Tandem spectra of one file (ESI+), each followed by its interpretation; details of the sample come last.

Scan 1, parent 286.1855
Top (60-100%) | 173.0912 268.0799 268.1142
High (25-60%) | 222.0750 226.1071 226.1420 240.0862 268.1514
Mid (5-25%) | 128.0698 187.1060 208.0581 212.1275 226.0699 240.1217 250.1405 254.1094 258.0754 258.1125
The ion is C11H28NO7+. Another ion of the same compound would help confirm this. Eluted at 116 s.

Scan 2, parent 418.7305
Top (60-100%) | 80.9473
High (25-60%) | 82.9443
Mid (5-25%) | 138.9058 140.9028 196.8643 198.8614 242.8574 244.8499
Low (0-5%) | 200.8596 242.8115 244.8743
Reads as inorganic or metal-containing ion. Confidence 0.80. Eluted at 35 s.

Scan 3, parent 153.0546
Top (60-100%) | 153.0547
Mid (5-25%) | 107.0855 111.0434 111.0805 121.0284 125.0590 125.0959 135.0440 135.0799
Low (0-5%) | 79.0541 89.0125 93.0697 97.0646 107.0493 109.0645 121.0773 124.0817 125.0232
C8H9O3+; most likely C8H8O3 as [M+H]+. No structure assigned. Confidence 0.87. Eluted at 23 s.
Possible structures for C8H8O3 [M+H]+ (probability): Tetrahydrophthalic anhydride, O=C1OC(=O)C2CC=CCC12 (31%); 2-(4-methyl-5-oxofuran-2-ylidene)propanal, CC1=CC(=C(C)C=O)OC1=O (10%); 3-methyl-5-(2-oxopropylidene)furan-2-one, CC(=O)C=C1C=C(C)C(=O)O1 (9%); none of these (50%)
Annotated peaks: 153.0547 C8H9O3+ (precursor); 135.0440 C8H7O2+; 125.0590 C7H9O2+; 125.0232 C6H5O3+; 121.0284 C7H5O2+; 111.0434 C6H7O2+; 109.0645 C7H9O+; 107.0493 C7H7O+; 97.0646 C6H9O+; 79.0541 C6H7+

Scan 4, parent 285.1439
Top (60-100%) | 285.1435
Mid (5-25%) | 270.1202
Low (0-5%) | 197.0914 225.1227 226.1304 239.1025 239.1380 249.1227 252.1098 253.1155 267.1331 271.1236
[M+H]+ of C13H20N2O5, probably Palythene, CC=CNC1=C(OC)C(=NCC(=O)O)CC(O)(CO)C1. Likely class: Carboxylic acids and derivatives. Confidence 0.74. Eluted at 50 s.
Possible structures for C13H20N2O5 [M+H]+ (probability): Palythene, CC=CNC1=C(OC)C(=NCC(=O)O)CC(O)(CO)C1 (74%); none of these (26%)
Annotated peaks: 285.1435 C13H21N2O5+ (precursor); 270.1202 C12H18N2O5+•; 267.1331 C13H19N2O4+; 252.1098 C12H16N2O4+•; 249.1227 C13H17N2O3+; 239.1380 C12H19N2O3+; 226.1304 C11H18N2O3+•; 225.1227 C11H17N2O3+ (*N=C1CC(O)(CO)CC(NC=CC)=C1OC); 197.0914 C9H13N2O3+

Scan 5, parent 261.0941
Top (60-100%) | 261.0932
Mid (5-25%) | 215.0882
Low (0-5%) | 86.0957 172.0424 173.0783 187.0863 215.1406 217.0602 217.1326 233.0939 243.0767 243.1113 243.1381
Losses from the precursor: CH2O2 to 215.0882. Fragments with one fitting formula: 86.0957 C5H12N+. Commonly read as 86.0957 (leucine or isoleucine immonium), though other structures fit. Eluted at 80 s.

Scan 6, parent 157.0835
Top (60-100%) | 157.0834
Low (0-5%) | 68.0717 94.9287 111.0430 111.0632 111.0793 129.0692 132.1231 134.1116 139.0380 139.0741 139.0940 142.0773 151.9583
No confident match or formula. Eluted at 112 s.

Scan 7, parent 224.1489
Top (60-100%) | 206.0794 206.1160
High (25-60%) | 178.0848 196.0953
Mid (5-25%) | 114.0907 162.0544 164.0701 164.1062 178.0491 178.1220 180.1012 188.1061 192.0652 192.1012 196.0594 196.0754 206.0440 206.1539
Unknown. Eluted at 115 s.

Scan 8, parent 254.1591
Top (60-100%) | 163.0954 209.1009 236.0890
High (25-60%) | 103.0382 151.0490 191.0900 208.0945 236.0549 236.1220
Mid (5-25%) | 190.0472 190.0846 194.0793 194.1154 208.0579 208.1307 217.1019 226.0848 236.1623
The ion is C10H24NO6+. This scan alone may not settle the call. Eluted at 97 s.

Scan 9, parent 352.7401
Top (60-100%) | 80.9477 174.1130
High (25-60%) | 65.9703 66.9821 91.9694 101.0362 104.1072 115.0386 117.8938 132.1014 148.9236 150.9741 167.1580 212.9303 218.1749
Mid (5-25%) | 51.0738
Fragments with one fitting formula: 132.1014 C6H14NO2+, 115.0386 C5H7O3+. Eluted at 37 s.

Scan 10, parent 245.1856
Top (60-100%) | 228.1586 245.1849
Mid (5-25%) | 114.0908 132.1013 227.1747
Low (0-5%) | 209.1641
[M+H]+ of C12H24N2O3, probably N-(6-aminohexanoyl)-6-aminohexanoic acid, NCCCCCC(=O)NCCCCCC(=O)O. Likely class: Fatty Acyls. Confidence 0.74. Eluted at 113 s.
Possible structures for C12H24N2O3 [M+H]+ (probability): N-(6-aminohexanoyl)-6-aminohexanoic acid, NCCCCCC(=O)NCCCCCC(=O)O (74%); none of these (26%)
Annotated peaks: 245.1849 C12H25N2O3+ (precursor); 228.1586 C12H22NO3+; 227.1747 C12H23N2O2+; 132.1013 C6H14NO2+ (*NCCCCCC(=O)O); 114.0908 C6H12NO+ (*C(=O)CCCCCN)

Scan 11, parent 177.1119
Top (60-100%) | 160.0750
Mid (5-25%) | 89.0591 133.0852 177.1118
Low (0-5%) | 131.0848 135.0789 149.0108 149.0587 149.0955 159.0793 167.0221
Ion formula probably C8H17O4+. Eluted at 91 s.

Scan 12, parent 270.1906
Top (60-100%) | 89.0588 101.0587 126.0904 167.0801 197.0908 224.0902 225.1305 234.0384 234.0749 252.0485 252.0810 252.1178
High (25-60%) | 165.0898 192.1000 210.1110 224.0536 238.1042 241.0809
Unassigned. Eluted at 68 s.

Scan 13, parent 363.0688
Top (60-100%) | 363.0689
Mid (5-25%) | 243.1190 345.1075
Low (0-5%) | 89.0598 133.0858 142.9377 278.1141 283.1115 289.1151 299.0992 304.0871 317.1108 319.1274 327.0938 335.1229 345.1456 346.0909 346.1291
Losses from the precursor: SO3 to 283.1115. Fragments with one fitting formula: 133.0858 C6H13O3+, 89.0598 C4H9O2+. Eluted at 107 s.

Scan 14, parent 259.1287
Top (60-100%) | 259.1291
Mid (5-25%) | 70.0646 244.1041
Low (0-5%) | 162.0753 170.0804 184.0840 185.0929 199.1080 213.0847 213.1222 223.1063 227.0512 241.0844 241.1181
C11H19N2O5+; most likely C11H18N2O5 as [M+H]+. No structure assigned. This scan alone may not settle the call. Confidence 0.88. Eluted at 51 s.
Possible structures for C11H18N2O5 [M+H]+ (probability): aplysiapalythine C, CN=C1CC(O)(CO)CC(NCC(=O)O)=C1OC (23%); COC1=C(NC=C(O)CO)CC(O)(CO)CC1=N (in silico) (5%); none of these (72%)
Annotated peaks: 259.1291 C11H19N2O5+ (precursor); 244.1041 C10H16N2O5+•; 223.1063 C11H15N2O3+; 213.1222 C10H17N2O3+; 170.0804 C8H12NO3+; 162.0753 C6H12NO4+; 70.0646 C4H8N+

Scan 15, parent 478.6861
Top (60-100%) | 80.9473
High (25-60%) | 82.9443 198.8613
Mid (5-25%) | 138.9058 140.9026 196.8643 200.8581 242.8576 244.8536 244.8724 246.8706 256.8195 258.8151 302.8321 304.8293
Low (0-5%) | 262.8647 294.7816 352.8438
Reads as inorganic or metal-containing ion. Confidence 0.80. Eluted at 36 s.

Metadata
Source given for the study: environmental samples
Instrument: LTQ Orbitrap Elite
Study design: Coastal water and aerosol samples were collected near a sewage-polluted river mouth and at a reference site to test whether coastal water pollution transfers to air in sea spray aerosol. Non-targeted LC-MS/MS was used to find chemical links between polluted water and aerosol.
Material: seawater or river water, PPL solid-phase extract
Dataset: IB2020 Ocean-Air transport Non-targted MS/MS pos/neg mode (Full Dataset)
